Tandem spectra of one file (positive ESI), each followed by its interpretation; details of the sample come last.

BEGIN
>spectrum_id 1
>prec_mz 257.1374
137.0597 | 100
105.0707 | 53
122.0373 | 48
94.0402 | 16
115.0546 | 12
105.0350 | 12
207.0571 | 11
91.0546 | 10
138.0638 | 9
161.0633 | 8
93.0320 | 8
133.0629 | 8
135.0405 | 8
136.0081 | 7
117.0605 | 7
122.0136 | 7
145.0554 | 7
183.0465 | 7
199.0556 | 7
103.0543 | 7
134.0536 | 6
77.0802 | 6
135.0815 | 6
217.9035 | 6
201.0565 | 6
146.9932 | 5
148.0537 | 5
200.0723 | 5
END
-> Likely formula C13H20O5 ([M+H]+, ion C13H21O5+). Eluted at 3.2 min.
Annotated peaks: 137.0597 = C8H9O2+; 115.0546 = C9H7+; 103.0543 = C8H7+; 94.0402 = C6H6O+•; 91.0546 = C7H7+
Possible structures for C13H20O5 [M+H]+ (probability): 6-(3-hydroxy-4-methoxyphenyl)hexane-1,2,4-triol, COc1ccc(CCC(O)CC(O)CO)cc1O, p=0.13; 2-[4-(3-Hydroxypropyl)-2-methoxyphenoxy]-1,3-propanediol, COc1cc(CCCO)ccc1OC(CO)CO, p=0.04; something else, p=0.83

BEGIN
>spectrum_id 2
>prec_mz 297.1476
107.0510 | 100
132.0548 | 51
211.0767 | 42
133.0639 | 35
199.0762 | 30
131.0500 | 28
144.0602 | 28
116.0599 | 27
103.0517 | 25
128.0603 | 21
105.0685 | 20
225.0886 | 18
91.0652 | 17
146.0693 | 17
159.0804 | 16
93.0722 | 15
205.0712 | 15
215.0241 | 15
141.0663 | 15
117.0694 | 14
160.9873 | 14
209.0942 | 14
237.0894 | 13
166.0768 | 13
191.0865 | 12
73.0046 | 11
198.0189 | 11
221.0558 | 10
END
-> Tentative composition C19H21O3+. Some main peaks are unassigned, so the spectrum may be mixed. Eluted at 3.7 min.

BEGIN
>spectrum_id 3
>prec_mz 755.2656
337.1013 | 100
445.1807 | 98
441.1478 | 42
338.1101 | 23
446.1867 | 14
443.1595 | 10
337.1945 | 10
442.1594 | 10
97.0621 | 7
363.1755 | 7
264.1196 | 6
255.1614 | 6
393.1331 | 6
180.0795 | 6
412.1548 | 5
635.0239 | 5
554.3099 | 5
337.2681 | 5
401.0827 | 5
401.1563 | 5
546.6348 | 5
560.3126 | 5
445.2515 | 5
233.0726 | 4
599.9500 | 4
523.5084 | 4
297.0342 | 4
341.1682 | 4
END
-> Tentative composition C40H44NaO13+. Eluted at 3.8 min.
Annotated peaks: 445.2515 = C33H33O+; 443.1595 = C29H24NaO3+; 401.0827 = C18H18NaO9+; 393.1331 = C23H21O6+; 363.1755 = C18H28NaO6+; 338.1101 = C18H19NaO5+•; 337.1945 = C26H25+; 97.0621 = C4H10NaO+
Possible structures for C40H44O13 [M+Na]+ (probability): COc1cccc2oc3c4c(cc(OC)c3c(=O)c12)OC(C)(C)C(OC(=O)C12CCC(C)(C(=O)O1)C2(C)C)C4OC(=O)C12CCC(C)(C(=O)O1)C2(C)C, p=0.07; COc1cccc2c(=O)c3c(OC)cc4c(c3oc12)C(OC(=O)C12CCC(C)(C(=O)O1)C2(C)C)C(OC(=O)C12CCC(C)(C(=O)O1)C2(C)C)C(C)(C)O4, p=0.06; COc1ccc2oc3c4c(cc(OC)c3c(=O)c2c1)OC(C)(C)C(OC(=O)C12CCC(C)(C(=O)O1)C2(C)C)C4OC(=O)C12CCC(C)(C(=O)O1)C2(C)C, p=0.05; something else, p=0.82

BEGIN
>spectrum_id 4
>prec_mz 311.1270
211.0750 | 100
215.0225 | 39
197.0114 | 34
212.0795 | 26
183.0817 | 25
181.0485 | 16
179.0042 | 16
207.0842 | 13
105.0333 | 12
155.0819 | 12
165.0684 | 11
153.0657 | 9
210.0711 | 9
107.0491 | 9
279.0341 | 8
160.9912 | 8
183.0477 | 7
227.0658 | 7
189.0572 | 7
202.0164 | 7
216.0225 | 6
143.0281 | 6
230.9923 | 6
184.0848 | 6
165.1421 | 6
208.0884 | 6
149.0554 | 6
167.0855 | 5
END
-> Tentative composition C19H19O4+. Eluted at 4.0 min.

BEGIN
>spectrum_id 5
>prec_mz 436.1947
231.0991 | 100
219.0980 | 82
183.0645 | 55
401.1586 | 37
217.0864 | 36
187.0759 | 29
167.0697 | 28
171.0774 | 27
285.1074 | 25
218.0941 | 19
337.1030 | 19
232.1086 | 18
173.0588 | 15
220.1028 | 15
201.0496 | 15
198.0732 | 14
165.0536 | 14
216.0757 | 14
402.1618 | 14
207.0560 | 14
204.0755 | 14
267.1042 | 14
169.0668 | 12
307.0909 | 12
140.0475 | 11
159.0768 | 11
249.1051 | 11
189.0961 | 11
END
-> Losses from the precursor: H2O + NH3 to 401.1586. Formula: undetermined. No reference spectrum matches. Eluted at 4.2 min.

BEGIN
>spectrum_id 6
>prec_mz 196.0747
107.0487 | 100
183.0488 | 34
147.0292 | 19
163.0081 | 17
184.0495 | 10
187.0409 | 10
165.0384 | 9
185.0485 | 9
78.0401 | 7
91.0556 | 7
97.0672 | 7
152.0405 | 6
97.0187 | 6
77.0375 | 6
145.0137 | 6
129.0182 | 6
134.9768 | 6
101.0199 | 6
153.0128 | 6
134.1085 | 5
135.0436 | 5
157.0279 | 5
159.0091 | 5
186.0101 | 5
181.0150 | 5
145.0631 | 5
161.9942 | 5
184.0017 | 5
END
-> Tentative composition C13H10NO+. Eluted at 4.3 min.
Annotated peaks: 107.0487 = C7H7O+ (loss of C6H3N); 77.0375 = C6H5+

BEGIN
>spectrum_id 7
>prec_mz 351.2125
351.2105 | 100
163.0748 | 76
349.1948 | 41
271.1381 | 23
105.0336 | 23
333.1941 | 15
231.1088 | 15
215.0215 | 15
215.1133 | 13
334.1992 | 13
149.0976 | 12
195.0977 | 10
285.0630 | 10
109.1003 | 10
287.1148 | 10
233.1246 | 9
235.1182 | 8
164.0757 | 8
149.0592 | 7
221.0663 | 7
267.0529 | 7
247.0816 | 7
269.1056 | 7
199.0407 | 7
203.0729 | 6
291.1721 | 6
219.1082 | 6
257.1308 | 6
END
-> Low-mass fragments fit 109.1003 C8H13+. Formula: undetermined. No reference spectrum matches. Eluted at 4.8 min.

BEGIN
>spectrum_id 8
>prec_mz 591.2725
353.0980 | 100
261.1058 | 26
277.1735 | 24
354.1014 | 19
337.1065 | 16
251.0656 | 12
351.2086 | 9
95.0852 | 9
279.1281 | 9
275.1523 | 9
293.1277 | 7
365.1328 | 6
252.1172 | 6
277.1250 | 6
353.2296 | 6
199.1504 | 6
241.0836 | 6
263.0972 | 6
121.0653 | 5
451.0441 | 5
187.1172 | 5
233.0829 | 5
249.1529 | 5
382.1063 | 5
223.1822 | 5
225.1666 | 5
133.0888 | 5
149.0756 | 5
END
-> Low-mass fragments fit 121.0653 C8H9O+, 95.0852 C7H11+. Formula: undetermined. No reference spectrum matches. Eluted at 5.5 min.

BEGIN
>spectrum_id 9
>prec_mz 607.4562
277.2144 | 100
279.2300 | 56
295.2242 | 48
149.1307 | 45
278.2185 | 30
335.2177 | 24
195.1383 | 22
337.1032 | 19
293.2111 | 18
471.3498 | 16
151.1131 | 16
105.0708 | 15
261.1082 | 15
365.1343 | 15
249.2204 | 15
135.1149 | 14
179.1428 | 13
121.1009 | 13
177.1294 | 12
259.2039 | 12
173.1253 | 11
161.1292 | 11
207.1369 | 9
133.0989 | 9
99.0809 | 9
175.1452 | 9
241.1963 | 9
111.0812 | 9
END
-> Tentative composition C36H63O7+. Eluted at 6.2 min.

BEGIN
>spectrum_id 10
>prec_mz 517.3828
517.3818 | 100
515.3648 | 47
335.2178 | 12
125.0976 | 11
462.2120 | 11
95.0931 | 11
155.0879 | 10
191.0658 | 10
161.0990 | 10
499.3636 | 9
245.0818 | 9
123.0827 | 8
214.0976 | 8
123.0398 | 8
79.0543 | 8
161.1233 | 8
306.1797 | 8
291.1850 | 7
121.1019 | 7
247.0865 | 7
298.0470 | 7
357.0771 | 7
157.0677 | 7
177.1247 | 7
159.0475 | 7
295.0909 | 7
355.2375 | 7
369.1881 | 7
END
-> Low-mass fragments fit 79.0543 C6H7+. Formula: undetermined. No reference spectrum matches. Eluted at 6.3 min.

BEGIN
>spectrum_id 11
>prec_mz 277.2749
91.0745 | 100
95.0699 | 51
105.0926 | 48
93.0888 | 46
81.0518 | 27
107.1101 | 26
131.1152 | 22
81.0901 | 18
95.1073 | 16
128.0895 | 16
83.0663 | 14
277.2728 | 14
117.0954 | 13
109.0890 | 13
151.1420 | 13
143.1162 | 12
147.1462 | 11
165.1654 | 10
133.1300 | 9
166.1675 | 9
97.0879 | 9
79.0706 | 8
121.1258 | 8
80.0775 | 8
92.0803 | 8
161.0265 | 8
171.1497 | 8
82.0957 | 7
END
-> Low-mass fragments fit 91.0745 C4H11O2+. Formula: undetermined. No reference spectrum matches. Eluted at 7.2 min.

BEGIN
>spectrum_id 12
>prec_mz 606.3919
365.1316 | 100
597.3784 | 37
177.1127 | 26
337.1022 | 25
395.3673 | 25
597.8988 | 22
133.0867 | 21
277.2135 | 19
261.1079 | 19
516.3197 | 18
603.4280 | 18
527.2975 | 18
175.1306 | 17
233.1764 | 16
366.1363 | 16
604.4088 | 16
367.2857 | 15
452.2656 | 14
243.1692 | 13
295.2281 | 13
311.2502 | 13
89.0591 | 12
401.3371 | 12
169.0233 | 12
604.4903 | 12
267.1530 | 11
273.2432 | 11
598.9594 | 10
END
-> Low-mass fragments fit 169.0233 C6H5N2O4+, 89.0591 C4H9O2+. Formula: undetermined. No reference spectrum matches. Eluted at 8.2 min.

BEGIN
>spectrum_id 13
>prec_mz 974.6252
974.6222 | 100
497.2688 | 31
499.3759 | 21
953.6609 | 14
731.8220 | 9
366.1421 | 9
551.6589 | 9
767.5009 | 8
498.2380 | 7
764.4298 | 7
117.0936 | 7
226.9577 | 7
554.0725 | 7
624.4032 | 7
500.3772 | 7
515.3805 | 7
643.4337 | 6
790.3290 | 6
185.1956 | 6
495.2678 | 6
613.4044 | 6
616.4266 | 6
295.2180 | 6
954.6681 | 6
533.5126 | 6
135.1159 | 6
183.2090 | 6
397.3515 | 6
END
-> Low-mass fragments fit 135.1159 C10H15+. Formula: undetermined. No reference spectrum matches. Eluted at 8.4 min.

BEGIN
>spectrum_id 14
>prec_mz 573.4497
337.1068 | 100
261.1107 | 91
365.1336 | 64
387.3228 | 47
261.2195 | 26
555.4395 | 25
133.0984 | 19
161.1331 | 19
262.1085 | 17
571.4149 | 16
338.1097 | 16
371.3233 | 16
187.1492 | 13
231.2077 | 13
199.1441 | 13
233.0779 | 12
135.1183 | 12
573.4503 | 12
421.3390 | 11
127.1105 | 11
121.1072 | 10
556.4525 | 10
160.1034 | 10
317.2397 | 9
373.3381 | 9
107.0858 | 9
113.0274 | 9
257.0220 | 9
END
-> Tentative composition C36H61O5+. Some main peaks are unassigned, so the spectrum may be mixed. Eluted at 8.4 min.

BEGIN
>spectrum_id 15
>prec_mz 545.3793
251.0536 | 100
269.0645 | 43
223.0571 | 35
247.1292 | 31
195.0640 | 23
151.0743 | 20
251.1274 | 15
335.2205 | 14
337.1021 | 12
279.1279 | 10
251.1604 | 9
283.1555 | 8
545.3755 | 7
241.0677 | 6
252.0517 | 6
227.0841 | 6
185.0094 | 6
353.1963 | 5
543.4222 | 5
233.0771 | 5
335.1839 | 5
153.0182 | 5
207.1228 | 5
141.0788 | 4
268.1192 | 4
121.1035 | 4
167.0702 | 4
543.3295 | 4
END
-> Tentative composition C31H54NaO6+. Eluted at 9.0 min.

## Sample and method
Source: Homo sapiens
MS platform: maXis
Study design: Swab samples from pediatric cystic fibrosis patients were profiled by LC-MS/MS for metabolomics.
Clinical group: pediatric cystic fibrosis
Method: maXis LC-MS/MS
Dataset: Pediatric CF samples
Tags: Cystic fibrosis, pediatric
